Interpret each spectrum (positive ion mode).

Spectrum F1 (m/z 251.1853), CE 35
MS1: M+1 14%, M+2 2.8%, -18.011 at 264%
strong (>30%): 59.0495 [C3H7O+]
medium (5-30%): 176.8756 117.0915 [C6H13O2+] 57.0337 [C3H5O+]
ID: [M+H]+ of C12H26O5; best candidate, uncertain: Tetrapropylene glycol, CC(O)COC(C)COC(C)COC(C)CO. Class: Organooxygen compounds. tR 1211 s.
Possible structures for C12H26O5 [M+H]+ (probability): Tetrapropylene glycol, CC(O)COC(C)COC(C)COC(C)CO: 0.53; CC(O)COC(C)COCC(C)OCC(C)O: 0.06; 1-[2-[2-(2-hydroxypropoxy)propoxy]propoxy]propan-2-ol, CC(O)COCC(C)OCC(C)OCC(C)O: 0.05; CC(O)COCC(C)OC(C)COCC(C)O: 0.05; 3-[3-[3-(3-hydroxypropoxy)propoxy]propoxy]propan-1-ol, OCCCOCCCOCCCOCCCO: 0.05; other: 0.26

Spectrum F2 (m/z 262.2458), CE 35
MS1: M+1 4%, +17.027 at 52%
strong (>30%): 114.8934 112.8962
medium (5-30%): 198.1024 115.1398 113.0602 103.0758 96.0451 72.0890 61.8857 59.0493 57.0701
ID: Composition C15H33O3+; not identified further. What was isolated is the M+1 isotope of that ion. tR 1211 s.

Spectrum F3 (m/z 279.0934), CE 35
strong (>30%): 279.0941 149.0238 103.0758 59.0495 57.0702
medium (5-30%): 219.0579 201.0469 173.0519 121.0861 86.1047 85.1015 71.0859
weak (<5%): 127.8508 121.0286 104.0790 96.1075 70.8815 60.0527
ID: Best ion formula, uncertain: C18H16OP+. The spectrum may be mixed. tR 1211 s.

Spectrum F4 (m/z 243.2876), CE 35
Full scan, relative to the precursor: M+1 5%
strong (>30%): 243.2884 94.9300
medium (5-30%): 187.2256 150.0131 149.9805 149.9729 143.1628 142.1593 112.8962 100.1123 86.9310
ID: Composition C16H36N+; not identified further. What was isolated is the M+1 isotope of that ion. tR 1212 s.

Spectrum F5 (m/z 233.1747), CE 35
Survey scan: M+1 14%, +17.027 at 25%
strong (>30%): 59.0494 [C3H7O+] 57.0337 [C3H5O+]
medium (5-30%): 213.0841 176.8757 172.0418 87.0931 81.0701 [C6H9+] 68.0889 56.9992 55.0214
ID: Best ion formula, uncertain: C12H25O4+. tR 1212 s.
Possible structures (probability): Tetrapropylene glycol, CC(O)COC(C)COC(C)COC(C)CO as [M+H-H2O]+: 0.08; CC=COC(C)COCC(C)OCC(C)O as [M+H]+ (in silico): 0.05; other: 0.87

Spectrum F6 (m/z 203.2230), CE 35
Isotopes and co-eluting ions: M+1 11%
strong (>30%): 129.1392 [C7H17N2+ loss of C3H10N2] 112.1126 84.0812 [C5H10N+]
medium (5-30%): 192.1741 144.0641 69.9024 60.0904 58.0654 [C3H8N+]
ID: Composition C10H27N4+; not identified further. Class: Organonitrogen compounds. This scan alone may not settle the call. tR 1212 s.

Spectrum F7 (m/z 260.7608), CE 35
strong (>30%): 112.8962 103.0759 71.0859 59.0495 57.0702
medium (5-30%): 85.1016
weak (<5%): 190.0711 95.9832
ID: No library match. Formula: undetermined. The spectrum may be mixed. tR 1212 s.

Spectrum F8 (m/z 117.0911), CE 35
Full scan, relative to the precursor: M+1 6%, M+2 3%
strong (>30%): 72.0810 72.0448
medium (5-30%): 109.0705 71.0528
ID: Best ion formula, uncertain: C6H13O2+. Much of the strong signal is not assigned to this ion. tR 1213 s.

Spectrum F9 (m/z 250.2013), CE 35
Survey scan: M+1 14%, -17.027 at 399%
strong (>30%): 59.0495 [C3H7O+] 57.0338 [C3H5O+]
medium (5-30%): 176.8756 173.1614 157.1228 [C9H17O2+ loss of C3H11NO2] 115.9991 115.0757 [C6H11O2+] 99.0807 [C6H11O+]
ID: Best ion formula, uncertain: C12H28NO4+. tR 1213 s.
Possible structures for C12H24O4 [M+NH4]+ (probability): C=CCOCC(C)OCC(C)OCC(C)O: 0.31; 2-[2-(2-prop-2-enoxypropoxy)propoxy]propan-1-ol, C=CCOC(C)COC(C)COC(C)CO: 0.05; other: 0.64

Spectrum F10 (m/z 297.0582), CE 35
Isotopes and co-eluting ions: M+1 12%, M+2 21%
strong (>30%): 116.0534 [C5H10NS+] 88.0220 [C3H6NS+]
medium (5-30%): 274.2155 252.1963 246.1458 160.9018 148.0251 88.1007 72.0813 [C4H10N+] 59.9904 [CH2NS+]
ID: Best ion formula, uncertain: C9H17N2O5S2+. tR 1213 s.

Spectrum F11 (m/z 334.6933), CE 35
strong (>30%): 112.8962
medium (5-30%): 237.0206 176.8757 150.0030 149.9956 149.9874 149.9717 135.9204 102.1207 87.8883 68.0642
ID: Reads as inorganic or metal-containing ion. tR 1213 s.

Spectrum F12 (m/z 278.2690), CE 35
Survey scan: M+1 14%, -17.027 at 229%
strong (>30%): 103.0759 [C5H11O2+] 71.0859 [C5H11+] 59.0495 [C3H7O+] 57.0702 [C4H9+]
medium (5-30%): 149.0237 121.0865 [C5H13O3+] 85.1016 [C6H13+]
weak (<5%): 219.0577 201.0474 52.9313
ID: Tentatively 1-[2-(2-methoxyethoxy)ethoxy]decane, CCCCCCCCCCOCCOCCOC or a related isomer (C15H32O3, [M+NH4]+). Class: Organooxygen compounds. tR 1214 s.
Possible structures for C15H32O3 [M+NH4]+ (probability): 1-[2-(2-methoxyethoxy)ethoxy]decane, CCCCCCCCCCOCCOCCOC: 0.52; 2-(1-decoxypropan-2-yloxy)ethanol, CCCCCCCCCCOCC(C)OCCO: 0.04; other: 0.44

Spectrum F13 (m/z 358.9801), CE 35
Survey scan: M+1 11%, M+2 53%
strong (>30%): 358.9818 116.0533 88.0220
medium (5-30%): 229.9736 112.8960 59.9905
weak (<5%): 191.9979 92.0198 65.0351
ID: Likely aluminium adduct ion: AlC15H8O7S+. tR 1214 s.

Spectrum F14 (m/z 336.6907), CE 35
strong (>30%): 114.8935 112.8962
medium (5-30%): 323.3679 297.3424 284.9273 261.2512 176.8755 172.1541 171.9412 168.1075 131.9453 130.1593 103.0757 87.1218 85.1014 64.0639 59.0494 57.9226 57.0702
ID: Reads as inorganic or metal-containing ion. tR 1214 s.

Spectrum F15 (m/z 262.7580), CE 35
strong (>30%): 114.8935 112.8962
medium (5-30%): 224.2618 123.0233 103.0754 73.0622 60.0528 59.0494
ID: Reads as inorganic or metal-containing ion. This scan alone may not settle the call. The spectrum may be mixed. tR 1215 s.

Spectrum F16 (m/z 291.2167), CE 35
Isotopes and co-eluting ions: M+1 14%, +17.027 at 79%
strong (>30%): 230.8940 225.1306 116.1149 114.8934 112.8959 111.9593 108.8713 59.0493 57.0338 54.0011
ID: Best ion formula, uncertain: C15H31O5+. This scan alone may not settle the call. Much of the strong signal is not assigned to this ion. tR 1215 s.

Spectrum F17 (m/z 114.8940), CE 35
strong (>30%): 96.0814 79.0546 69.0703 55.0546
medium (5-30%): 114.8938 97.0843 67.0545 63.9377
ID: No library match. Formula: undetermined. tR 1215 s.

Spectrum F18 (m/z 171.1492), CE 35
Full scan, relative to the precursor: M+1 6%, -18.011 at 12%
strong (>30%): 171.1498 [C9H19N2O+ precursor] 112.8962 89.0712 [C3H9N2O+ loss of C6H10] 72.0448 [C3H6NO+ loss of C6H13N] 55.0545 [C4H7+]
medium (5-30%): 166.7911 96.9222 95.0163 94.9301 58.9735
ID: [M+H]+ of C9H18N2O; best candidate, uncertain: 3-Cyclohexyl-1,1-dimethylurea, CN(C)C(=O)NC1CCCCC1. tR 1215 s.
Possible structures for C9H18N2O [M+H]+ (probability): 3-Cyclohexyl-1,1-dimethylurea, CN(C)C(=O)NC1CCCCC1: 0.59; N,N,4,4,6-pentamethyl-5,6-dihydro-1,3-oxazin-2-amine, CC1CC(C)(C)N=C(N(C)C)O1: 0.05; other: 0.36

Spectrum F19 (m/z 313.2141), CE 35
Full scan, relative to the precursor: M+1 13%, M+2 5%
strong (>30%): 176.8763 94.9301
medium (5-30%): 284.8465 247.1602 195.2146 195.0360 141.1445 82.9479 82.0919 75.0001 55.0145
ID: Composition C16H34KO3+; not identified further. Another ion of the same compound would help confirm this. Much of the strong signal is not assigned to this ion. tR 1215 s.

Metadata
Organism or sample type: Vibrio cholerae
Mass spectrometer: Thermo Fusion Orbitrap
Study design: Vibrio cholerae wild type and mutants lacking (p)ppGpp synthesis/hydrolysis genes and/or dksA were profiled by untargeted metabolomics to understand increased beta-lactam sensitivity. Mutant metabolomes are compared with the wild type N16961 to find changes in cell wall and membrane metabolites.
Strain: N16961 background
Material: bacterial cells
Method: hilic pos
Data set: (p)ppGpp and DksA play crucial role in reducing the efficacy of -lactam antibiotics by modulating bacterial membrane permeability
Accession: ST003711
